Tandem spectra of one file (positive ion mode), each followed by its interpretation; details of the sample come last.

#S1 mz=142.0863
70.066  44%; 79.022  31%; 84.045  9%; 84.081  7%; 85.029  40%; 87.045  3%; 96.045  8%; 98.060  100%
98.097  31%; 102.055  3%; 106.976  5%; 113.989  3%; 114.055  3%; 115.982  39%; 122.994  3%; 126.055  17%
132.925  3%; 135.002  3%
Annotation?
Precursor loses CO2 to 98.097. Best ion formula, uncertain: C7H12NO2+. RT = 1.7 min

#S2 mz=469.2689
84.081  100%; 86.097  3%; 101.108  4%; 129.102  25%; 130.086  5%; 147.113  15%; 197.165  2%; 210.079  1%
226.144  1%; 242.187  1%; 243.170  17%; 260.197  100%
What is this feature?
By mass alone: 147.113 C6H15N2O2+, 130.086 C6H12NO2+, 129.102 C6H13N2O+, 84.081 C5H10N+. Often a marker: 84.081 (lysine or pipecolate immonium); isomers are possible. No confident formula. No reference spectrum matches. RT = 1.6 min

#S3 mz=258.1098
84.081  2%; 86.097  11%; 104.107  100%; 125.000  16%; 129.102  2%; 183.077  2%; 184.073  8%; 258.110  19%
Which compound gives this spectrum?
By mass alone: 104.107 C5H14NO+, 86.097 C5H12N+. Often a marker: 104.107 (choline); isomers are possible. Ranked ion formulas (unconfirmed): C8H21NO6P+ 0.64; C10H21KNO4+ 0.16. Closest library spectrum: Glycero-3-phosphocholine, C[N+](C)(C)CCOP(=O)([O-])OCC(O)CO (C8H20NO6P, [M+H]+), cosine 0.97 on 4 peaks; too weak to name it. RT = 1.2 min

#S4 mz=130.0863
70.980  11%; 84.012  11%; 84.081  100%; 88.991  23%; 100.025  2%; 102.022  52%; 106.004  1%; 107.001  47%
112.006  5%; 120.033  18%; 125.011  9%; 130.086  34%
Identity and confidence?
Precursor loses CH2O2 to 84.081. Ion C6H12NO2+, likely [M+H]+ of C6H11NO2; structure open. RT = 0.9 min

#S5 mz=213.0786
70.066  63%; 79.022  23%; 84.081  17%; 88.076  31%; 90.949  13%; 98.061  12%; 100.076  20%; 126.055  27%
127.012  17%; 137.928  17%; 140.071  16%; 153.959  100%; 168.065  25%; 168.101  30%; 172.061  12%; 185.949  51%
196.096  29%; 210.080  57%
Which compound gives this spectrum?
By mass alone: 100.076 C5H10NO+, 84.081 C5H10N+, 70.066 C4H8N+. Often a marker: 84.081 (lysine or pipecolate immonium), 70.066 (proline immonium); isomers are possible. No confident formula. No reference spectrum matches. RT = 1.5 min

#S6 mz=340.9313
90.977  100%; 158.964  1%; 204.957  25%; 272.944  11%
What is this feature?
Reads as inorganic or metal-containing ion. RT = 0.9 min

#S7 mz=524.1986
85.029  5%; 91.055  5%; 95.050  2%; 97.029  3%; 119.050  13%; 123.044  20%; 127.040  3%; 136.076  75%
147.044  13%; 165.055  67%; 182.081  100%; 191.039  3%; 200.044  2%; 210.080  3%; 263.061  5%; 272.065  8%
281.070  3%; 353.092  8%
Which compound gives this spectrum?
By mass alone: 136.076 C8H10NO+, 123.044 C7H7O2+. Often a marker: 136.076 (tyrosine immonium); isomers are possible. No confident formula. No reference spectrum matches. RT = 1.6 min

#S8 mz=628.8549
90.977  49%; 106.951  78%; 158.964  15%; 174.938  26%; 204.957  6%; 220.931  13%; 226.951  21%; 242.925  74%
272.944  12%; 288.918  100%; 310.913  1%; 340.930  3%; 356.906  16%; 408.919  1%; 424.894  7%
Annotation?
Reads as inorganic or metal-containing ion. RT = 1.0 min

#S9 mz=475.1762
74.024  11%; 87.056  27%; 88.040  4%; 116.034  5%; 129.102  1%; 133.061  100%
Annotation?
By mass alone: 87.056 C3H7N2O+, 74.024 C2H4NO2+. Ranked ion formulas (unconfirmed): C29H23N4O3+ 0.18. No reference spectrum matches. RT = 1.2 min

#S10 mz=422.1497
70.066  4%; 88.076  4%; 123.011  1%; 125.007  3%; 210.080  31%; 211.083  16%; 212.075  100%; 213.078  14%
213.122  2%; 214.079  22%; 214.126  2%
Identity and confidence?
No confident formula. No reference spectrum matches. RT = 1.3 min

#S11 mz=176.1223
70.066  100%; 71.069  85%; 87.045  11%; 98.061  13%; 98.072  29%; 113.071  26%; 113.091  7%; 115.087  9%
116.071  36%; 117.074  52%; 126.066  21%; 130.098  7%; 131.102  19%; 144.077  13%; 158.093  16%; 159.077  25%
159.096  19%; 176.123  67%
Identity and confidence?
Precursor loses NH3 to 159.096, CH3NO to 131.102. [M+H]+ of C6H14N4O2, probably Arginine, NC(N)=NCCCC(N)C(=O)O. Likely class: Carboxylic acids and derivatives. What was isolated is the M+1 isotope of that ion. RT = 1.1 min

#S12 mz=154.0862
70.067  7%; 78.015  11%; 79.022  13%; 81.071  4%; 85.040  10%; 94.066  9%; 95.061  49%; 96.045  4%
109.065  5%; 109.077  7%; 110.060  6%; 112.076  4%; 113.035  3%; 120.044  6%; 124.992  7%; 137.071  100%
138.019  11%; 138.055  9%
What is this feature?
Best ion formula, uncertain: C8H12NO2+. Much of the strong signal is not assigned to this ion. RT = 1.6 min

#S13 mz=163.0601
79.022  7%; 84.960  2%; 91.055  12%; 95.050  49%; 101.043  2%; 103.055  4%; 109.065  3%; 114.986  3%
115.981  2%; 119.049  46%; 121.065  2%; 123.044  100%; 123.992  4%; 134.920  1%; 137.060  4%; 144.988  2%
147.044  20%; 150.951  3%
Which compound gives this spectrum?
Best ion formula, uncertain: C6H11O5+. Another ion of the same compound would help confirm this. Much of the strong signal is not assigned to this ion. RT = 1.6 min

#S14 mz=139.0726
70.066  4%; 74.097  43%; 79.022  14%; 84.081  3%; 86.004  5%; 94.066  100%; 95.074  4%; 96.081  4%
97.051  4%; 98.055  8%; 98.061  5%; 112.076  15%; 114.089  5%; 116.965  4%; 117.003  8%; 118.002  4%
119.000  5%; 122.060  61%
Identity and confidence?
Best ion formula, uncertain: C4H7N6+. The call may need more than this one scan. Much of the strong signal is not assigned to this ion. RT = 1.7 min

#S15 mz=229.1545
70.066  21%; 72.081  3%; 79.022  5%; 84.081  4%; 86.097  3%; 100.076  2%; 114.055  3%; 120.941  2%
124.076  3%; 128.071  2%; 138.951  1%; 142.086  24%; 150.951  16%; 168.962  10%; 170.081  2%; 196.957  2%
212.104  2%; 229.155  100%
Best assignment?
Best ion formula, uncertain: C11H21N2O3+. RT = 1.7 min

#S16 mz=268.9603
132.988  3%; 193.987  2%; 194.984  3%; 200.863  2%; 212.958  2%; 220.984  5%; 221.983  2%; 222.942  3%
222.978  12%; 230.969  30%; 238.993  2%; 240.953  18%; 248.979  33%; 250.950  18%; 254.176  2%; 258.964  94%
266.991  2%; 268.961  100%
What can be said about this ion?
Reads as inorganic or metal-containing ion. RT = 0.9 min

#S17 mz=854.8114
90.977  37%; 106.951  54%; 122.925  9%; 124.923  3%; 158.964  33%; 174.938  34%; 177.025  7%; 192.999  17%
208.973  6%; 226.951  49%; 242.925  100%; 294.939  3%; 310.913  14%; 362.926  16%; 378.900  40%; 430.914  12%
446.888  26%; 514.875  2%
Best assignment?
Reads as salt cluster ion (C12H12O24Na12K+). RT = 1.1 min

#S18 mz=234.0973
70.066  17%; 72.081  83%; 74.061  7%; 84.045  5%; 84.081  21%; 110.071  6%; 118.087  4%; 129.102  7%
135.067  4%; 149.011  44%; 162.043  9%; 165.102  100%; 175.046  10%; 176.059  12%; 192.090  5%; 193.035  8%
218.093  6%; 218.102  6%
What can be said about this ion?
Main product ions: 118.087 C5H12NO2+, 84.081 C5H10N+, 84.045 C4H6NO+, 74.061 C3H8NO+, 72.081 C4H10N+, 70.066 C4H8N+. Best ion formula, uncertain: C9H16NO6+. RT = 1.1 min

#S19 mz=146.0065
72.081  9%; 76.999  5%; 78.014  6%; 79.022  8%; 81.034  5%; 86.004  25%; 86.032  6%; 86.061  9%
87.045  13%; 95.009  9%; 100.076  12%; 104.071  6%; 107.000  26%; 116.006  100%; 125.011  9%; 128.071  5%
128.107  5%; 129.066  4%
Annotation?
No confident formula. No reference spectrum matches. RT = 1.4 min

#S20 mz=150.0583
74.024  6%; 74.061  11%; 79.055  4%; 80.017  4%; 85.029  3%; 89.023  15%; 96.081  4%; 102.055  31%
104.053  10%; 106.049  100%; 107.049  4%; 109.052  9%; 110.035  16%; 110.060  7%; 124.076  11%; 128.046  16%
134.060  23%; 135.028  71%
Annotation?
Precursor loses CH4S to 102.055. Fragments: 104.053 C4H10NS+, 102.055 C4H8NO2+, 74.061 C3H8NO+. Best ion formula, uncertain: C5H12NO2S+. Much of the strong signal is not assigned to this ion. RT = 1.5 min

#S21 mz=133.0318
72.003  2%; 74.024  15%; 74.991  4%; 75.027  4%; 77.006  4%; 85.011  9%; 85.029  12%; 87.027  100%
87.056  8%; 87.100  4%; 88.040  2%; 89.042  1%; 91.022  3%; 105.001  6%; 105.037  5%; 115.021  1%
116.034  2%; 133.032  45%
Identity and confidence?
Precursor loses CH2O2 to 87.027, CH4S to 85.029. Fragment formulas: 87.027 C4H7S+, 85.029 C4H5O2+, 85.011 C4H5S+. Ion C5H9O2S+, likely [M+H]+ of C5H8O2S; structure open. RT = 1.4 min.
Structure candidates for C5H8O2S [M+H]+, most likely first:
- 3-methylsulfanyloxolan-2-one, CSC1CCOC1=O 0.31
- none of these 0.69

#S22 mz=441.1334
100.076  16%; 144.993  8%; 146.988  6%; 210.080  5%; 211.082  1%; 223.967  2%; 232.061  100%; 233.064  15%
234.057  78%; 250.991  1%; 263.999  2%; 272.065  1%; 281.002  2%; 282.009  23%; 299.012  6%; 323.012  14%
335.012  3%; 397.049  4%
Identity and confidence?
Best ion formula, uncertain: C14H30N2NaO8S2+. Likely class: Oxazinanes. RT = 1.5 min

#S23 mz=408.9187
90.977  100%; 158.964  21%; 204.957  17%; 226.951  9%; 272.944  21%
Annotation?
Reads as inorganic or metal-containing ion. RT = 1.0 min

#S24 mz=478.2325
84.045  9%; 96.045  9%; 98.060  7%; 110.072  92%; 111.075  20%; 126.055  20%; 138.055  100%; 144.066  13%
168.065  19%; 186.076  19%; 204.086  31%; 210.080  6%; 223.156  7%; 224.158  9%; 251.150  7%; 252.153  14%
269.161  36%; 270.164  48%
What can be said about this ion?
By mass alone: 144.066 C6H10NO3+, 138.055 C7H8NO2+, 126.055 C6H8NO2+, 110.072 C5H8N3+, 98.060 C5H8NO+, 96.045 C5H6NO+, 84.045 C4H6NO+. Often a marker: 110.072 (histidine immonium); isomers are possible. No confident formula. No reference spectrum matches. RT = 1.6 min

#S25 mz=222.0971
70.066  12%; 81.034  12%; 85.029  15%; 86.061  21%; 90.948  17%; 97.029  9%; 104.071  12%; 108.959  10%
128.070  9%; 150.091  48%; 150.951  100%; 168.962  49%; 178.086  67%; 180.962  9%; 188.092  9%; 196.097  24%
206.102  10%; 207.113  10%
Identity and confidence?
Best ion formula, uncertain: C8H16NO6+. Much of the strong signal is not assigned to this ion. RT = 1.6 min

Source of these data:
Study design: Streptomyces clavuligerus wild type and strains overexpressing frr, rpsL or rpsL variants (K88E, L90K, R94G) were grown on solid media and extracted with methanol or ethyl acetate. Untargeted LC-MS/MS and molecular networking were used to find specialized metabolites, including ones from silent gene clusters.
This injection: run type: blank
Study: Streptomyces clavuligerus Lab
Accession: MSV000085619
